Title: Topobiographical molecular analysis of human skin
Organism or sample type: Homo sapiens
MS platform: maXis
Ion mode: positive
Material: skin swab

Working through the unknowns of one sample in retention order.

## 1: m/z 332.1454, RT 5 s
105.032 18 C7H5O+
149.059 100 C9H9O2+
150.064 23
151.076 3
151.093 4
202.920 4
205.081 3
217.081 3
254.038 3
263.081 4
283.900 3
293.207 4
300.017 4
315.120 7 C18H19O5+ loss of NH3
316.132 4
ID: [M+NH4]+ of C18H18O5; best candidate, uncertain: Diethylene glycol dibenzoate, O=C(OCCOCCOC(=O)c1ccccc1)c1ccccc1.
Possible structures for C18H18O5 [M+NH4]+ (probability): Diethylene glycol dibenzoate, O=C(OCCOCCOC(=O)c1ccccc1)c1ccccc1, p=0.52; not listed, p=0.48

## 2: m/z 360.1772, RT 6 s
91.050 4
105.034 40 C7H5O+
106.038 6
107.042 4
162.949 3
163.075 100 C10H11O2+
163.105 2
164.077 16
165.080 3
197.011 5
209.072 3
221.033 4
221.117 3
291.097 4
295.188 4
319.174 3
319.227 3
321.106 3
343.152 11 C20H23O5+ loss of NH3
ID: Likely Di(propylene glycol) dibenzoate, CC(COCC(C)OC(=O)c1ccccc1)OC(=O)c1ccccc1 or a close isomer (C20H22O5, [M+NH4]+).
Possible structures for C20H22O5 [M+NH4]+ (probability): Di(propylene glycol) dibenzoate, CC(COCC(C)OC(=O)c1ccccc1)OC(=O)c1ccccc1, p=0.30; 2-(2-benzoyloxypropoxy)propyl benzoate, CC(COC(=O)c1ccccc1)OCC(C)OC(=O)c1ccccc1, p=0.14; 2-(1-benzoyloxypropan-2-yloxy)propyl benzoate, CC(COC(=O)c1ccccc1)OC(C)COC(=O)c1ccccc1, p=0.06; 3-(3-benzoyloxypropoxy)propyl benzoate, O=C(OCCCOCCCOC(=O)c1ccccc1)c1ccccc1, p=0.04; not listed, p=0.46

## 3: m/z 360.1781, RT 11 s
97.966 3
105.032 51 C7H5O+
129.028 3
163.075 100 C10H11O2+
164.078 15
229.884 4
239.123 3
240.015 3
253.142 4
258.999 3
269.045 4
303.225 3
318.901 4
321.213 3
328.681 4
343.153 7 C20H23O5+ loss of NH3
345.035 3
ID: Tentative composition C20H26NO5+. A better scan would help confirm this.
Possible structures for C20H22O5 [M+NH4]+ (probability): Di(propylene glycol) dibenzoate, CC(COCC(C)OC(=O)c1ccccc1)OC(=O)c1ccccc1, p=0.21; 2-(2-benzoyloxypropoxy)propyl benzoate, CC(COC(=O)c1ccccc1)OCC(C)OC(=O)c1ccccc1, p=0.07; 2-(1-benzoyloxypropan-2-yloxy)propyl benzoate, CC(COC(=O)c1ccccc1)OC(C)COC(=O)c1ccccc1, p=0.06; 3-(3-benzoyloxypropoxy)propyl benzoate, O=C(OCCCOCCCOC(=O)c1ccccc1)c1ccccc1, p=0.05; not listed, p=0.61

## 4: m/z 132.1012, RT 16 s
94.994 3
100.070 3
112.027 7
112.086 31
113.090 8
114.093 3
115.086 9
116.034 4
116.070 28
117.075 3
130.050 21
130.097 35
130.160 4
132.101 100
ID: Tentative composition C6H14NO2+. A better scan would help confirm this.

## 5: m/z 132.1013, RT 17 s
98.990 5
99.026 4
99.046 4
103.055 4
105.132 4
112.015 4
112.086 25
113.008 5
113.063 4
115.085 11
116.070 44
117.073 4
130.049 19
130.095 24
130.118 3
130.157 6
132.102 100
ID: Tentative composition C6H14NO2+. A better scan would help confirm this.

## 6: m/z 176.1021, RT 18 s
96.049 3
97.062 4
113.070 21 C5H9N2O+ loss of CH5NO2
115.087 3
116.067 5
116.091 4
119.017 5
129.019 3
130.099 8
133.022 3
137.025 3
141.033 3
142.998 3
146.020 3
153.020 3
155.028 3
156.035 3
156.112 3
157.084 4
158.090 5 C6H12N3O2+ loss of H2O
159.076 100 C6H11N2O3+ loss of NH3
160.078 14
161.080 5
164.033 9
174.042 3
174.073 3
174.129 5
176.102 37 C6H14N3O3+ precursor
ID: C6H14N3O3+; most likely C6H13N3O3 as [M+H]+. No structure assigned. A better scan would help confirm this.
Possible structures for C6H13N3O3 [M+H]+ (probability): Citrulline, NC(=O)NCCCC(N)C(=O)O, p=0.07; 4-amino-N-(2-amino-2-oxoethoxy)butanamide, NCCCC(=O)NOCC(N)=O, p=0.04; not listed, p=0.89

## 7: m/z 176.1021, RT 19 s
98.059 4
98.974 3
111.013 3
113.070 36 C5H9N2O+ loss of CH5NO2
114.075 4
116.071 5 C5H10NO2+ from *CCCC(N)C(=O)O
128.024 7
129.103 5
130.099 5
133.096 7 C5H13N2O2+ loss of HNCO
137.025 3
141.028 3
141.090 5
143.025 4
146.026 4
149.010 4
156.042 4
157.084 3
157.111 6
158.090 4 C6H12N3O2+ loss of H2O
159.076 100 C6H11N2O3+ loss of NH3
160.078 13
161.080 4
164.035 4
174.104 3
174.124 4
174.160 4
176.102 52 C6H14N3O3+ precursor
ID: Likely Citrulline, NC(=O)NCCCC(N)C(=O)O (C6H13N3O3, [M+H]+).
Possible structures for C6H13N3O3 [M+H]+ (probability): Citrulline, NC(=O)NCCCC(N)C(=O)O, p=0.83; not listed, p=0.17

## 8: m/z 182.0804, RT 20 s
78.960 6
91.053 13 C7H7+ loss of C2H5NO3
95.045 18
96.044 12 C5H6NO+ loss of C4H6O2
107.054 10
118.062 7
119.049 38 C8H7O+ loss of CH5NO2
122.096 7
123.044 21 C7H7O2+ loss of C2H5NO
124.997 7
126.105 7
128.045 7
129.052 11
131.053 9
136.075 100 C8H10NO+ loss of CH2O2
137.060 9 C8H9O2+ loss of CH3NO
138.065 13
141.050 8
145.047 21
147.043 9 C9H7O2+ loss of H2O + NH3
148.068 7
163.061 27
163.137 7
165.054 66 C9H9O3+ loss of NH3
166.055 21
170.044 7
180.083 12
182.080 61 C9H12NO3+ precursor
ID: C9H12NO3+; most likely C9H11NO3 as [M+H]+. No structure assigned.
Possible structures for C9H11NO3 [M+H]+ (probability): Tyrosine, NC(Cc1ccc(O)cc1)C(=O)O, p=0.34; 3-Hydroxyphenylalanine, NC(Cc1cccc(O)c1)C(=O)O, p=0.05; o-Tyrosine, NC(Cc1ccccc1O)C(=O)O, p=0.04; not listed, p=0.57
